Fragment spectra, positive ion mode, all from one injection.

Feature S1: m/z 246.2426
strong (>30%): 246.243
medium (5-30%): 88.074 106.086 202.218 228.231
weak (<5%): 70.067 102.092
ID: The ion is C14H32NO2+. This scan alone may not settle the call. RT 5.0 min.

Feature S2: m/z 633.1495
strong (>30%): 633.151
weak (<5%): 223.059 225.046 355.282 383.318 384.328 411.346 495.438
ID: Reads as siloxane background ion. This scan alone may not settle the call. Estimated probability 0.93. RT 9.5 min.

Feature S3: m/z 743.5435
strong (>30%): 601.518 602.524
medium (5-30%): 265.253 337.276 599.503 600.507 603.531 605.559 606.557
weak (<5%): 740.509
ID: Tentative composition C41H77NO8P+. The selected precursor is its M+1 isotope peak. Estimated probability 0.74. RT 9.8 min.

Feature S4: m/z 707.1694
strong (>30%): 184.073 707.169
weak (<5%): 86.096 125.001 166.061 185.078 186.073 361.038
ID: Reads as siloxane background ion. This scan alone may not settle the call. Estimated probability 0.93. RT 10.0 min.

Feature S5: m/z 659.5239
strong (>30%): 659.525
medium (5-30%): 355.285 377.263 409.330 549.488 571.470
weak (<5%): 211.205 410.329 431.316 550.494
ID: Tentative composition C39H72NaO6+. RT 10.4 min.
Assigned peaks: 211.205 C14H27O+; 355.285 C21H39O4+; 659.525 precursor

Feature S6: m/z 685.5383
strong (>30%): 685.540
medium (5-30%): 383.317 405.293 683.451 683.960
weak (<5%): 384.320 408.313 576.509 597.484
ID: The ion is C41H74NaO6+. This scan alone may not settle the call. RT 10.7 min.

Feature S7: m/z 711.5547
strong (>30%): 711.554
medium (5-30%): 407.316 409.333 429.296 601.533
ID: Tentative composition C43H76NaO6+. RT 10.8 min.
Assigned peaks: 407.316 C25H43O4+; 409.333 C25H45O4+; 429.296 C25H42NaO4+; 601.533 C41H70NaO+; 711.554 precursor

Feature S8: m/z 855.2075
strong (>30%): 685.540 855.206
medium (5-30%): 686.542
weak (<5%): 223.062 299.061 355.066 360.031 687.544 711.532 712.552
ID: Reads as siloxane background ion. This scan alone may not settle the call. Estimated probability 0.93. RT 10.9 min.

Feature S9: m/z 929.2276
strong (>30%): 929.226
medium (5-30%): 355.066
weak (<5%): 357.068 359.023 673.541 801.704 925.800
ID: Reads as siloxane background ion. This scan alone may not settle the call. Estimated probability 0.93. RT 11.3 min.

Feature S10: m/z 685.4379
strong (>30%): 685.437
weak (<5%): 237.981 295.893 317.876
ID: Tentative composition C42H63NaO4P+. This ion alone may not settle the call. RT 11.7 min.

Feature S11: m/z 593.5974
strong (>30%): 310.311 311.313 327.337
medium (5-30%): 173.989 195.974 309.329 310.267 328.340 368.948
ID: Tentative composition C38H77N2O2+. This spectrum alone may not be enough to confirm it. Estimated probability 0.79. RT 11.8 min.
Assigned peaks: 310.311 C20H40NO+; 327.337 C20H43N2O+
Structure candidates for C38H76N2O2 [M+H]+, most likely first: CCCCCCCCCCCCCCCCCC(=O)NCCNC(=O)CCCCCCCCCCCCCCCCC: 0.52; N-(2-aminoethyl)-N-octadecanoyloctadecanamide, CCCCCCCCCCCCCCCCCC(=O)N(CCN)C(=O)CCCCCCCCCCCCCCCCC: 0.03; not listed: 0.45

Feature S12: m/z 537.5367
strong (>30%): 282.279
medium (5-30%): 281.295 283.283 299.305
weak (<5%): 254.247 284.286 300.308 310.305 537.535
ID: Tentatively N-[2-(hexadecanoylamino)ethyl]hexadecanamide, CCCCCCCCCCCCCCCC(=O)NCCNC(=O)CCCCCCCCCCCCCCC or a related isomer (C34H68N2O2, [M+H]+). Class: Fatty Acyls. Estimated probability 0.68. RT 11.9 min.
Assigned peaks: 281.295 C18H37N2+; 282.279 C18H36NO+; 299.305 C18H39N2O+; 537.535 precursor
Structure candidates for C34H68N2O2 [M+H]+, most likely first: N-[2-(hexadecanoylamino)ethyl]hexadecanamide, CCCCCCCCCCCCCCCC(=O)NCCNC(=O)CCCCCCCCCCCCCCC: 0.68; not listed: 0.32

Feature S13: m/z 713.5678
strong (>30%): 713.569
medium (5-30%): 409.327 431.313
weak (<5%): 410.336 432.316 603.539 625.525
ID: Tentative composition C43H78NaO6+. This scan alone may not settle the call. RT 12.4 min.

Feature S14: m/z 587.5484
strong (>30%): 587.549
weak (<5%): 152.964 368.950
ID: Reads as inorganic or metal-containing ion. This scan alone may not settle the call. Estimated probability 0.78. RT 13.0 min.

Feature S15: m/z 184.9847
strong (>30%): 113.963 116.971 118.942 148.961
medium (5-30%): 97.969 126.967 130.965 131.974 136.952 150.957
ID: Reads as inorganic or metal-containing ion. Estimated probability 0.80. RT 13.3 min.

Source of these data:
Instrument: maXis
Sample: method: C18 reverse phase, positive ESI, maXis Impact; run type: blank
Study: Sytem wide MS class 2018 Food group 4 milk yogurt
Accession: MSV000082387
